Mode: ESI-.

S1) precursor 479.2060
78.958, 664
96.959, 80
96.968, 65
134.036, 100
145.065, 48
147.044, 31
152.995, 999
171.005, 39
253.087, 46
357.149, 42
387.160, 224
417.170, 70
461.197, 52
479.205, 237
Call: Best ion formula, uncertain: C21H36O10P-. Collision energy 27.5.

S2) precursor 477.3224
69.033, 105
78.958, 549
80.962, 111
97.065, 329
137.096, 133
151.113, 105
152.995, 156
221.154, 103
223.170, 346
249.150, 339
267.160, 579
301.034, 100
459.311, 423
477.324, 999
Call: Ion formula C28H45O6-; adduct and structure open. Collision energy 27.5.

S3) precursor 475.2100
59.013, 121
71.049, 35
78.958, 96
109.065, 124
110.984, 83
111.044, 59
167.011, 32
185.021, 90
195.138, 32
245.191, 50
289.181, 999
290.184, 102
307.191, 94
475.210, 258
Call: No formula scored well. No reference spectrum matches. Collision energy 27.5.

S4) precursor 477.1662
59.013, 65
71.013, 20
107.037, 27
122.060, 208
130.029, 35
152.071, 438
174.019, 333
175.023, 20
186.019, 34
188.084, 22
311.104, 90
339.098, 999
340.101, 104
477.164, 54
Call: Ranked ion formulas (unconfirmed): C18H29N4O9S- (score 0.14, explains 96%). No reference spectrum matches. Collision energy 27.5.

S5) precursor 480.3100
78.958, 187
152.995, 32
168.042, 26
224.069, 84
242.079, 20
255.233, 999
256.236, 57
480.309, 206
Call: Ion formula C23H47NO7P-; adduct and structure open. Collision energy 27.5.

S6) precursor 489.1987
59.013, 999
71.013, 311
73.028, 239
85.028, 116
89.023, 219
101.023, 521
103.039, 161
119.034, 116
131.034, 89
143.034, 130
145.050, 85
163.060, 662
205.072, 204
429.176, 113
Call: Ranked ion formulas (unconfirmed): C23H29N4O8- (score 0.17, explains 84%). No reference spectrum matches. Collision energy 27.5.

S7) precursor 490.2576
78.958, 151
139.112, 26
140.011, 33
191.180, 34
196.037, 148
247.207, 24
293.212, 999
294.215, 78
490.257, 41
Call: A weak lead: LPE 18:3;O, C23H42NO8P, [M-H]-. (p = 0.87). Collision energy 27.5.
Peaks: 196.037 C9H8O5-• | 293.212 C18H29O3- | 490.257 C23H41NO8P- (precursor)

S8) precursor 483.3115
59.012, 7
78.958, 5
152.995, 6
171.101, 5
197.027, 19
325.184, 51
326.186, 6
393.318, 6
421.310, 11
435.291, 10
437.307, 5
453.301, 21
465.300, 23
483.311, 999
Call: Ion formula C30H43O5-; adduct and structure open. Collision energy 27.5.

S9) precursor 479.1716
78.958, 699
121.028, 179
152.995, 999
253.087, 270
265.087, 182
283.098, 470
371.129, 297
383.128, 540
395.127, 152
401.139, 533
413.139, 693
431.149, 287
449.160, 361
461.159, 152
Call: Best ion formula, uncertain: C27H27O8-. Collision energy 27.5.

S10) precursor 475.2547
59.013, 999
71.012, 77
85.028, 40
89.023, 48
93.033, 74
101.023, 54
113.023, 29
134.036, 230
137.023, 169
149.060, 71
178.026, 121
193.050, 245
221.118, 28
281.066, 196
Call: Best ion formula, uncertain: C23H39O10-. Collision energy 27.5.

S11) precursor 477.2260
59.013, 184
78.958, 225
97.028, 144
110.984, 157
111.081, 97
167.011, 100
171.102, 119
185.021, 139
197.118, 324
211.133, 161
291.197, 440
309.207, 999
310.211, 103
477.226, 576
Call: No formula scored well. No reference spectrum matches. Collision energy 27.5.

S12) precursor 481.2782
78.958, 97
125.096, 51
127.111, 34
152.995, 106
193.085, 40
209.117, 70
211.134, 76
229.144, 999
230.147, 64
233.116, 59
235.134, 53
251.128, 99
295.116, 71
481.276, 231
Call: No formula scored well. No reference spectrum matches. Collision energy 27.5.

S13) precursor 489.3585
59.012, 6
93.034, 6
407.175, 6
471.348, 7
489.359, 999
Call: Ion formula C30H49O5-; adduct and structure open. Collision energy 27.5.

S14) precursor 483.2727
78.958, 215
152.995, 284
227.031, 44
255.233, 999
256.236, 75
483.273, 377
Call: Best ion formula, uncertain: C22H44O9P-. The call may need more than this one scan. (p = 0.66). Collision energy 27.5.
Peaks: 255.233 C16H31O2- | 483.273 C22H44O9P- (precursor)

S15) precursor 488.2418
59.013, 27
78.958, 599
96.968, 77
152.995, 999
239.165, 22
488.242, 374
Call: C23H39NO8P-; most likely C23H40NO8P as [M-H]-. No structure assigned. Collision energy 27.5.

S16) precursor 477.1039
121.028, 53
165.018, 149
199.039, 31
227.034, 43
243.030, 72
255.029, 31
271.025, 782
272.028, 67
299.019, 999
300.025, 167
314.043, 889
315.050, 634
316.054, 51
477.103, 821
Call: Ion formula C22H21O12-; adduct and structure open. Collision energy 27.5.

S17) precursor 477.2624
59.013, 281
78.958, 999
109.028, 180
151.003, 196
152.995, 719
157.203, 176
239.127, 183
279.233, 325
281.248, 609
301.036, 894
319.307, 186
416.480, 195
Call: Best ion formula, uncertain: C23H42O8P-. Collision energy 27.5.

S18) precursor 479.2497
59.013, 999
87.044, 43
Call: Best ion formula, uncertain: C22H39O11-. Collision energy 27.5.

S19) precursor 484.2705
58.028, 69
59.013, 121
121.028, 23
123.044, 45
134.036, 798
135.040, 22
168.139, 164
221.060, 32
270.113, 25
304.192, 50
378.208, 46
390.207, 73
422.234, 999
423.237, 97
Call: Best ion formula, uncertain: C28H38NO6-. Collision energy 27.5.

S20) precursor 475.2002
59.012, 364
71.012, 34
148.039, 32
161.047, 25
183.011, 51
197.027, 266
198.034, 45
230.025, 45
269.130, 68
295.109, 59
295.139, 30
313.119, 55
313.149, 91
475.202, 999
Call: Mass differences fit C6H10O5 to 313.149. Fragments with one fitting formula: 161.047 C7H5N4O-. No formula scored well. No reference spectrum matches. Collision energy 27.5.

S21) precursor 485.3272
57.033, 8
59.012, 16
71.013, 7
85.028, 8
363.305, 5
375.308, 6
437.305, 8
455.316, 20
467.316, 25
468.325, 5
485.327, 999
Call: Ion formula C30H45O5-; adduct and structure open. Collision energy 27.5.

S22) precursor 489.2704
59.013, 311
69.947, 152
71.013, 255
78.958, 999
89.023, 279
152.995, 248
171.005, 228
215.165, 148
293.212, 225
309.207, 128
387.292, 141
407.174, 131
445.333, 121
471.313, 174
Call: Best ion formula, uncertain: C24H41O10-. Much of the strong signal is not assigned to this ion. Collision energy 27.5.

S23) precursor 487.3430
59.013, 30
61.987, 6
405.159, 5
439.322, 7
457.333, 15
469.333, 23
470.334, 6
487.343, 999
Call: Ion formula C30H47O5-; adduct and structure open. Collision energy 27.5.

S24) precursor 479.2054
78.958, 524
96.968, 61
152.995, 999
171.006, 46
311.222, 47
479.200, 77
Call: C21H36O10P-; most likely C21H37O10P as [M-H]-. No structure assigned. Collision energy 27.5.

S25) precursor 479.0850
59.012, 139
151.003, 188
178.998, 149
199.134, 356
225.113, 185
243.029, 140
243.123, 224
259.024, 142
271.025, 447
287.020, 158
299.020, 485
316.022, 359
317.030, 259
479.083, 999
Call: Likely Myricetin-3-O-galactoside, O=c1c(OC2OC(CO)C(O)C(O)C2O)c(-c2cc(O)c(O)c(O)c2)oc2cc(O)cc(O)c12 or a close isomer (C21H20O13, [M-H]-). Collision energy 27.5.

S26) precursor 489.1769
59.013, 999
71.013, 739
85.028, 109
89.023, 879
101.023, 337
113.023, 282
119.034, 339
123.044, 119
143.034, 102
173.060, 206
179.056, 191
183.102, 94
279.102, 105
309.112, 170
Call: Ranked ion formulas (unconfirmed): C26H25N4O6- (score 0.09, explains 97%). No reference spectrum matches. Collision energy 27.5.

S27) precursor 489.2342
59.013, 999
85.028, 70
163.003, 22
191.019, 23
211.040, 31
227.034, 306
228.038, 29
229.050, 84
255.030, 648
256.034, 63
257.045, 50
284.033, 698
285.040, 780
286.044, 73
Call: Best ion formula, uncertain: C23H37O11-. The call may need more than this one scan. Collision energy 27.5.

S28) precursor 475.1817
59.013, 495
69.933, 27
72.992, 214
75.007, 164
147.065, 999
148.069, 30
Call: Ion formula C21H31O12-; adduct and structure open. Collision energy 27.5.

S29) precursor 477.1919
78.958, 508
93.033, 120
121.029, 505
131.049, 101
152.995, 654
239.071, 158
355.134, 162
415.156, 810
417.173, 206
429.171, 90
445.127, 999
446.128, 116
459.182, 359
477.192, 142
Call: Best ion formula, uncertain: C28H29O7-. Collision energy 27.5.

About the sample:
Source given for the study: Cucurbita moschata
Instrument: Q Exactive
Study: Reference metabolome of Cucurbita moschata, several tissues, redundant spectra removed
